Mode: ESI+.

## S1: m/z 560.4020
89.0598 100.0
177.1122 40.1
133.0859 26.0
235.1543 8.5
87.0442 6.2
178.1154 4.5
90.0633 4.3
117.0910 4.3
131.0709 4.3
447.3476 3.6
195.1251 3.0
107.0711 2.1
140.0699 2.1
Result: Ion C26H58NO11+, likely [M+NH4]+ of C26H54O11; structure open. Likely class: Organooxygen compounds. Confidence 0.79. Elutes at 3.5 min.
Structure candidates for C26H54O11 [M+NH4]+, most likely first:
  0.12 CC(CO)OCC(C)OCC(C)OCC(C)OCC(C)OCC(C)OCCOCCOCCOCCO (in silico)
  0.04 CC(O)COC(C)COC(C)COC(C)COC(C)COC(C)COCCOCCOCCOCCO (in silico)
  0.84 something else
Peak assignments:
  87.0442 = C4H7O2+
  89.0598 = C4H9O2+
  117.0910 = C6H13O2+
  131.0709 = C6H11O3+
  133.0859 = C6H13O3+
  177.1122 = C8H17O4+
  235.1543 = C11H23O5+

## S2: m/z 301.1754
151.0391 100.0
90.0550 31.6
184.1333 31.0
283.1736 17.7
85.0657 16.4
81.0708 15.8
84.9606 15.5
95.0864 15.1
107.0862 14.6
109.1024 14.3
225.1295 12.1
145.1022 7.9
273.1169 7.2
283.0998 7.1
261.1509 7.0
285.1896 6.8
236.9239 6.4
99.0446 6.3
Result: By mass alone: 107.0862 C8H11+, 99.0446 C5H7O2+, 95.0864 C7H11+, 90.0550 C3H8NO2+, 85.0657 C5H9O+, 81.0708 C6H9+. Elutes at 3.5 min.

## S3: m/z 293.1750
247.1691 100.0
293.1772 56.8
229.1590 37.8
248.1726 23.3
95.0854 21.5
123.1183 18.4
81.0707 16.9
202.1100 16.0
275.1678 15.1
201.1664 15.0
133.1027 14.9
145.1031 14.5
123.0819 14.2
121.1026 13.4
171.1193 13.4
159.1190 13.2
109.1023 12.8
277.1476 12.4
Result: Losses from the precursor: CH2O2 to 247.1691, CH2O2 + H2O to 229.1590. By mass alone: 95.0854 C7H11+, 81.0707 C6H9+. Elutes at 3.5 min.

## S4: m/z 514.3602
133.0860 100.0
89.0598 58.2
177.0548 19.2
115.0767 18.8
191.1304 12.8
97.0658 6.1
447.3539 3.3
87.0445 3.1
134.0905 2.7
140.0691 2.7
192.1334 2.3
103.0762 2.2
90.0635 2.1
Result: By mass alone: 133.0860 C6H13O3+, 97.0658 C6H9O+, 89.0598 C4H9O2+. Possible markers: 133.0860 (polyethylene glycol unit), 89.0598 (polyethylene glycol unit). Elutes at 3.5 min.

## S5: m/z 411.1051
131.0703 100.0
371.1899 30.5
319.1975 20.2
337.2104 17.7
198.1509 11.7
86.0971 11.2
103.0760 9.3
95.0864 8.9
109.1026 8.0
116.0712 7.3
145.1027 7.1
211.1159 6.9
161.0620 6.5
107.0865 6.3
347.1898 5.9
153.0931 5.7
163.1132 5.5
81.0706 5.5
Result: By mass alone: 116.0712 C5H10NO2+, 107.0865 C8H11+, 103.0760 C5H11O2+, 95.0864 C7H11+, 86.0971 C5H12N+, 81.0706 C6H9+. Elutes at 3.5 min.

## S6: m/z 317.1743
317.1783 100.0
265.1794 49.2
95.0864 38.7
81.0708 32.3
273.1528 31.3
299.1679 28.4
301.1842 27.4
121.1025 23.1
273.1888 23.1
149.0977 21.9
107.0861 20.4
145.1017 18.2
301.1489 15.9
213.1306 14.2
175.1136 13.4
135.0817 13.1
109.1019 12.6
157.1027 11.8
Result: By mass alone: 145.1017 C11H13+, 109.1019 C8H13+, 107.0861 C8H11+, 95.0864 C7H11+. Elutes at 3.5 min.

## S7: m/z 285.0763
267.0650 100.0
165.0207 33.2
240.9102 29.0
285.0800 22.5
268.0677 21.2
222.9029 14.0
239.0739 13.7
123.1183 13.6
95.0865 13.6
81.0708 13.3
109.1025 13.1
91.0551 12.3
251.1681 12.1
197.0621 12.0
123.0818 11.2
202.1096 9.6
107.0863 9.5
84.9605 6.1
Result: Tentative composition C16H13O5+. Elutes at 3.5 min.

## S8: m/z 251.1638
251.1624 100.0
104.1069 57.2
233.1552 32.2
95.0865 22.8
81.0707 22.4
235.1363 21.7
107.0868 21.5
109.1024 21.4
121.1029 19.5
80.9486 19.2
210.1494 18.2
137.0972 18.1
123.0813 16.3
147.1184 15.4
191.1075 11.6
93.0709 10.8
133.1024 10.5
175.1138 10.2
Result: By mass alone: 123.0813 C8H11O+, 104.1069 C5H14NO+, 95.0865 C7H11+, 81.0707 C6H9+. Possible markers: 104.1069 (choline). Elutes at 3.5 min.

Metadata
Species: Zea mays
MS platform: Q-Exactive
Preparation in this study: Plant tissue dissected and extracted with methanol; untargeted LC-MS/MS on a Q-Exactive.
Treatment: untreated control
Extract: methanol
Material: corn plant tissue
Study: Corn-Bacillus Interaction V
Repository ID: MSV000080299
